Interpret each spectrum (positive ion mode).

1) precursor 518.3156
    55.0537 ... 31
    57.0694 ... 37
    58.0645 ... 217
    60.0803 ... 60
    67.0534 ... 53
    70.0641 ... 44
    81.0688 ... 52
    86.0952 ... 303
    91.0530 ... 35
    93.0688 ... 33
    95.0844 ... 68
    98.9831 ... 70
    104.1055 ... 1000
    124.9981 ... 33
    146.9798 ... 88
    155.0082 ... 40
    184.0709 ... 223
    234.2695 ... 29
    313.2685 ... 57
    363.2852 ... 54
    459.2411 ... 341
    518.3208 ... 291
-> Losses from the precursor: C3H9N to 459.2411. Low-mass fragments fit 67.0534 C5H7+, 60.0803 C3H10N+, 58.0645 C3H8N+. RT 7.5 min.

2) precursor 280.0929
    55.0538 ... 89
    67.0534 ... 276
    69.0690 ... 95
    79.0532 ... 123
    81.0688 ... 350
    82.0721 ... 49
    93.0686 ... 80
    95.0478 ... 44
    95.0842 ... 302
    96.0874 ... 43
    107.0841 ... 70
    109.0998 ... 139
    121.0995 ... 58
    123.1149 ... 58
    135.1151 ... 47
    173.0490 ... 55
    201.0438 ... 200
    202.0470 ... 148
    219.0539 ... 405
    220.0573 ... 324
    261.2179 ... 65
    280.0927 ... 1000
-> Best ion formula, uncertain: C8H20NNaO6P+. The call may need more than this one scan. RT 7.5 min.

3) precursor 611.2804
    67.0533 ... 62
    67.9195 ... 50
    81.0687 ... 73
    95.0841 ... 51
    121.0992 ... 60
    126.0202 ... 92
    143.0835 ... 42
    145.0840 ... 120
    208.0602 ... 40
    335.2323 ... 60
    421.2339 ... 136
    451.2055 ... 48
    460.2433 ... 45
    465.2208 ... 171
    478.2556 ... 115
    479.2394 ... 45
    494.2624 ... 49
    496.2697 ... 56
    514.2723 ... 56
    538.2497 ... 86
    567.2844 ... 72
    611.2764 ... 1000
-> Losses from the precursor: C5H8O4 to 479.2394, C6H10O4 to 465.2208. Low-mass fragments fit 67.0533 C5H7+. RT 7.5 min.

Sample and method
Organism or sample type: Mus musculus
Acquired on: Q Exactive
Study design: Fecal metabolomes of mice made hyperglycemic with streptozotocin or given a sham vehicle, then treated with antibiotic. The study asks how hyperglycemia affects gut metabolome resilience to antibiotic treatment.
Method: Q Exactive
Strain: C57BL/6J
Material: feces
Title: Hyperglycemic Gut Antibiotic Resilience
Tags: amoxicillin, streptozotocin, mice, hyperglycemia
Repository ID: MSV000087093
